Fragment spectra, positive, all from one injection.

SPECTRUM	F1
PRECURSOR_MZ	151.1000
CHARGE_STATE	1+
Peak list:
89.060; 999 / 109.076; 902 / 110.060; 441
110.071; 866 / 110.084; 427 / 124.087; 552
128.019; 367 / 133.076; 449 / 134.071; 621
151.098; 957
Composition C7H11N4+; not identified further. RT 7.6 min.
Assigned peaks: 151.098 C7H11N4+ precursor | 134.071 C7H8N3+ (NH3 lost) | 124.087 C6H10N3+ (HCN lost) | 110.071 C5H8N3+ (C2H3N lost) | 109.076 C6H9N2+ (CH2N2 lost)

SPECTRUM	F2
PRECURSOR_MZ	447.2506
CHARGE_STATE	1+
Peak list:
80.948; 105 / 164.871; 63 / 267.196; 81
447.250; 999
Composition C27H36NaO4+; not identified further. Another ion of the same compound would help confirm this. RT 8.1 min.

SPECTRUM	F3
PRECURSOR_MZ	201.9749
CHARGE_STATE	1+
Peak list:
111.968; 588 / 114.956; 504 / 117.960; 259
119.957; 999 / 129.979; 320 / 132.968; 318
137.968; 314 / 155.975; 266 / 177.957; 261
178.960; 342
Likely inorganic or metal-containing ion. RT 11.9 min.

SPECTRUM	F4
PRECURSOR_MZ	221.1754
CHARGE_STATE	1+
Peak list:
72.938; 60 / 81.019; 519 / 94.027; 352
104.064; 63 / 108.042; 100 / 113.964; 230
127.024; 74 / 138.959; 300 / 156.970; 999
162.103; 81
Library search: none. No formula scored well. Small ions: 162.103 C9H12N3+. RT 8.3 min.

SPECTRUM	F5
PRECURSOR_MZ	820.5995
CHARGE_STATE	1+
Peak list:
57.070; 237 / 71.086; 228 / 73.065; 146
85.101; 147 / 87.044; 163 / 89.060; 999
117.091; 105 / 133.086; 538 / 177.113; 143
Likely formula C40H82O15 ([M+NH4]+, ion C40H86NO15+). RT 7.0 min.
Assigned peaks: 177.113 C8H17O4+ | 133.086 C6H13O3+ | 117.091 C6H13O2+ | 89.060 C4H9O2+ | 87.044 C4H7O2+ | 85.101 C6H13+ | 73.065 C4H9O+ | 71.086 C5H11+ | 57.070 C4H9+
Ranked candidates for C40H82O15 [M+NH4]+: CCCCCCCCCCCCOCCOCCOCCOCCOCCOCCOCCOCCOCCOCCOCCOCCOCCOCCO 30% | other 70%

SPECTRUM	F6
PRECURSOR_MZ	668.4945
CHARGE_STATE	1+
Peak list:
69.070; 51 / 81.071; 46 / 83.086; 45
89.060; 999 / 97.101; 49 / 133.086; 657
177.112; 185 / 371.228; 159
Likely formula C34H66O11 ([M+NH4]+, ion C34H70NO11+). RT 6.6 min.
Assigned peaks: 371.228 C16H35O9+ | 177.112 C8H17O4+ | 133.086 C6H13O3+ | 97.101 C7H13+ | 89.060 C4H9O2+ | 83.086 C6H11+ | 81.071 C6H9+ | 69.070 C5H9+

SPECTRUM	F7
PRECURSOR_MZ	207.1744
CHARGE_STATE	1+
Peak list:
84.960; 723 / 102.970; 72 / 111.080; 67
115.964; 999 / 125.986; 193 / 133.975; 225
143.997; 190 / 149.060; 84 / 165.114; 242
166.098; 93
Tentative composition C14H23O+. The call may need more than this one scan. Some main peaks are unassigned, so the spectrum may be mixed. RT 7.1 min.

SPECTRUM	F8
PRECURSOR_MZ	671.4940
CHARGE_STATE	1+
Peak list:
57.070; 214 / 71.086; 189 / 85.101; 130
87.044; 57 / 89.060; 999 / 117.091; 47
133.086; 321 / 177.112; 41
Tentatively CCCCCCCCCCCCOCCOCCOCCOCCOCCOCCOCCOCCOCCOCCOCCO or a related isomer (C34H70O12, [M+H]+). Likely class: Organooxygen compounds. RT 7.0 min.
Assigned peaks: 177.112 C8H17O4+ | 133.086 C6H13O3+ | 117.091 C6H13O2+ | 89.060 C4H9O2+ | 87.044 C4H7O2+ | 85.101 C6H13+ | 71.086 C5H11+ | 57.070 C4H9+
Ranked candidates for C34H70O12 [M+H]+: CCCCCCCCCCCCOCCOCCOCCOCCOCCOCCOCCOCCOCCOCCOCCO 53% | other 47%

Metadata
Sample origin: Homo sapiens
Mass spectrometer: Q Exactive
Time: 16:00 h
Material: saliva
Extract: 80% methanol
Project: SEED - Saliva Dataset
MassIVE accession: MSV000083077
